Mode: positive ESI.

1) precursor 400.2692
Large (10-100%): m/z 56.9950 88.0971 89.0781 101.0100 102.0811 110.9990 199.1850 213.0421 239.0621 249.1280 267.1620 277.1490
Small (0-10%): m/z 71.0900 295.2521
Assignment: Tentative composition C21H38NO6+. Much of the strong signal is not assigned to this ion. RT 3071 s.

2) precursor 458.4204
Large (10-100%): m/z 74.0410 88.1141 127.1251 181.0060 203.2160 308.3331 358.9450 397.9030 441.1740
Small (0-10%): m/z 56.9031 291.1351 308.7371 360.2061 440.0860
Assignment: Tentative composition C27H56NO4+. A better scan would help confirm this. Much of the strong signal is not assigned to this ion. RT 3071 s.

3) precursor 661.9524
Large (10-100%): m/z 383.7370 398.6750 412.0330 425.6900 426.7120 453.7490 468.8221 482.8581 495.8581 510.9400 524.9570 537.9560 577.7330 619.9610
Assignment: Likely inorganic or metal-containing ion. Confidence 0.65. RT 3071 s.

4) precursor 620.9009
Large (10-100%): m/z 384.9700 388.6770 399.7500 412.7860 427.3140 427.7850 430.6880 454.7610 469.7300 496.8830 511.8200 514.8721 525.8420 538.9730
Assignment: Likely inorganic or metal-containing ion. Confidence 0.65. RT 3072 s.

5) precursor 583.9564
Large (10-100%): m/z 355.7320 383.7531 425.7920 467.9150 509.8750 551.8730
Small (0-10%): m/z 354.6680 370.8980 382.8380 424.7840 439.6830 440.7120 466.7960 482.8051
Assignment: Likely inorganic or metal-containing ion. Confidence 0.65. RT 3072 s.

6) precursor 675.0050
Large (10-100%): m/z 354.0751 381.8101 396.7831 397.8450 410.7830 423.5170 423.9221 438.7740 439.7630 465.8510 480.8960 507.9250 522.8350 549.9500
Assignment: Likely inorganic or metal-containing ion. Confidence 0.65. RT 3073 s.

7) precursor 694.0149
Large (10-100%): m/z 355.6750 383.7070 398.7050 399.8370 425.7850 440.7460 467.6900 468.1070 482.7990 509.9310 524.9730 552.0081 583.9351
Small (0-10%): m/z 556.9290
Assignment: Likely inorganic or metal-containing ion. Confidence 0.65. RT 3074 s.

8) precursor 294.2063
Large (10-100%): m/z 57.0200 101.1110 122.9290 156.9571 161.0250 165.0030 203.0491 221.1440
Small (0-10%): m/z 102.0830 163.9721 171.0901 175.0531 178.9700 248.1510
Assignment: Tentative composition C17H28NO3+. Much of the strong signal is not assigned to this ion. RT 3074 s.

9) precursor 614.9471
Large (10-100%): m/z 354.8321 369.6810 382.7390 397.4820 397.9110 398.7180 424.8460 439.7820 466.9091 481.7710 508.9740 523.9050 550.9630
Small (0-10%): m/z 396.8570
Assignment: Likely inorganic or metal-containing ion. Confidence 0.65. RT 3074 s.

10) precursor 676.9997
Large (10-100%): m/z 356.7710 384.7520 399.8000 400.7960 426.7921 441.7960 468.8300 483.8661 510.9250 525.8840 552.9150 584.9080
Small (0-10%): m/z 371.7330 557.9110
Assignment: Likely inorganic or metal-containing ion. Confidence 0.65. RT 3075 s.

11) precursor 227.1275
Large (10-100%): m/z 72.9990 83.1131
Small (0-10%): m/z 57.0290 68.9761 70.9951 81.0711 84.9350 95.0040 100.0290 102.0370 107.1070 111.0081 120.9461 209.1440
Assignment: Ion formula C12H19O4+; adduct and structure open. A better scan would help confirm this. Much of the strong signal is not assigned to this ion. RT 3075 s.

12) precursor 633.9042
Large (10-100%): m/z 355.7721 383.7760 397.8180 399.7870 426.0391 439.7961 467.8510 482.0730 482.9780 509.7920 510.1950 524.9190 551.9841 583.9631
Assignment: Likely inorganic or metal-containing ion. Confidence 0.65. RT 3075 s.

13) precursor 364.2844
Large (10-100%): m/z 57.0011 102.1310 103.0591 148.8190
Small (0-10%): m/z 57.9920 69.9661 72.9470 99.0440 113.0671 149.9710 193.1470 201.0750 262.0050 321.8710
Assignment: Tentative composition C22H38NO3+. A better scan would help confirm this. Much of the strong signal is not assigned to this ion. RT 3075 s.

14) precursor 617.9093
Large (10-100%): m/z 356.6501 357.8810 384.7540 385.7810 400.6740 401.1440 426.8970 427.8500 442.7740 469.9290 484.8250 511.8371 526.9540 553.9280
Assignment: Likely inorganic or metal-containing ion. Confidence 0.65. RT 3076 s.

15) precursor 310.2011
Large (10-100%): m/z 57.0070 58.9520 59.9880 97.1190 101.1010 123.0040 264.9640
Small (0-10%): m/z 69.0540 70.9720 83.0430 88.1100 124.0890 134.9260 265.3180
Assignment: Tentative composition C17H28NO4+. A better scan would help confirm this. Much of the strong signal is not assigned to this ion. RT 3076 s.

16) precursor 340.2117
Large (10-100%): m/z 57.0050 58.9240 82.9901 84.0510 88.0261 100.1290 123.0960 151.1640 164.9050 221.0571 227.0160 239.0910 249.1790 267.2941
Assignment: Tentative composition C18H30NO5+. A better scan would help confirm this. Much of the strong signal is not assigned to this ion. RT 3077 s.

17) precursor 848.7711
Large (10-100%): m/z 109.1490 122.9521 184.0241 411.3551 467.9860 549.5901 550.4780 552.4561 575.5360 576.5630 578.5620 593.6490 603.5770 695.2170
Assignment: Tentative composition C53H102NO6+. RT 3077 s.

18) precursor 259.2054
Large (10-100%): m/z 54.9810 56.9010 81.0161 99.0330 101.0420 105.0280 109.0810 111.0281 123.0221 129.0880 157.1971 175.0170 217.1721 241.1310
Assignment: Tentative composition C18H27O+. Much of the strong signal is not assigned to this ion. RT 3077 s.

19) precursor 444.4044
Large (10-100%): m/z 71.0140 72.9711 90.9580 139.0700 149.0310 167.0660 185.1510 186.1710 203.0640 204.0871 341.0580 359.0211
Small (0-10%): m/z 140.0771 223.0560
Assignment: Tentative composition C26H54NO4+. Much of the strong signal is not assigned to this ion. RT 3078 s.

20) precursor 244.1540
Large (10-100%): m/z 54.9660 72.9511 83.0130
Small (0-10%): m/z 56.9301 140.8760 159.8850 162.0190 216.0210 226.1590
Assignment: Tentative composition C12H22NO4+. RT 3078 s.

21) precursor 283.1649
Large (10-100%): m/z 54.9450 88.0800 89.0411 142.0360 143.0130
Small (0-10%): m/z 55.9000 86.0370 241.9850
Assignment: Tentative composition C14H23N2O4+. A better scan would help confirm this. Confidence 0.78. RT 3078 s.
Annotated peaks: m/z 142.0360 C5H6N2O3+•
Candidates for C7H11NO2 [2M+H]+, with the chance of each: 30% 1-morpholin-4-ylprop-2-en-1-one, C=CC(=O)N1CCOCC1; 70% not listed

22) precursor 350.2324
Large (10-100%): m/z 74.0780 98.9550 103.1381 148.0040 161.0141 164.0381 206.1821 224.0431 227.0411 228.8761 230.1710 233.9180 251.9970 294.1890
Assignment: Tentative composition C20H32NO4+. Much of the strong signal is not assigned to this ion. RT 3078 s.

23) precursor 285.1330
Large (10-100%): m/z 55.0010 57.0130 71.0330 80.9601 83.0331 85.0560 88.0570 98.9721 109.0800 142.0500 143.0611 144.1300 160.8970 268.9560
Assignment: No formula scored well. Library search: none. RT 3078 s.

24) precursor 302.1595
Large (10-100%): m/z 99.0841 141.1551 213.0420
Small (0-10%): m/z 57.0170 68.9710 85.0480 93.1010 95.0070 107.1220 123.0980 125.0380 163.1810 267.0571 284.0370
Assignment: Tentative composition C14H24NO6+. A better scan would help confirm this. Much of the strong signal is not assigned to this ion. RT 3080 s.

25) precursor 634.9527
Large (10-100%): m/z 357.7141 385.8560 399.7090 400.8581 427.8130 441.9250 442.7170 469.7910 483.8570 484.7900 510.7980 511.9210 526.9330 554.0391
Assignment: Likely inorganic or metal-containing ion. Confidence 0.65. RT 3080 s.

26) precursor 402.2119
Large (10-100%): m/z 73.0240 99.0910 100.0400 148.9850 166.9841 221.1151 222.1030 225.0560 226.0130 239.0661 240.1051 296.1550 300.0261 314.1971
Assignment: Likely siloxane background ion. A better scan would help confirm this. Confidence 0.93. RT 3080 s.

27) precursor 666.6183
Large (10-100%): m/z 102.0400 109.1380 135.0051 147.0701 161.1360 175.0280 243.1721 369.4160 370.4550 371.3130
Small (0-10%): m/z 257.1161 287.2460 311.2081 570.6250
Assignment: Ion formula C45H80NO2+; adduct and structure open. A better scan would help confirm this. Much of the strong signal is not assigned to this ion. RT 3080 s.

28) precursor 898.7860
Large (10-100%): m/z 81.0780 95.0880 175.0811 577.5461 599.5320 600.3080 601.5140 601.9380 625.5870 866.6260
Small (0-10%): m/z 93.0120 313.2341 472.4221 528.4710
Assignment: Ion formula C57H104NO6+; adduct and structure open. RT 3081 s.

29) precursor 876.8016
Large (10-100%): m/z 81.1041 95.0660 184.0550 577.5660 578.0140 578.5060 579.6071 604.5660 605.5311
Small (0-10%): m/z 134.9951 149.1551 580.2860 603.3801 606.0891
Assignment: Tentative composition C55H106NO6+. RT 3081 s.

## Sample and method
Source: Homo sapiens
Instrument: Orbitrap Eclipse
Method: MS/MS in quadrupole linear ion trap
Material: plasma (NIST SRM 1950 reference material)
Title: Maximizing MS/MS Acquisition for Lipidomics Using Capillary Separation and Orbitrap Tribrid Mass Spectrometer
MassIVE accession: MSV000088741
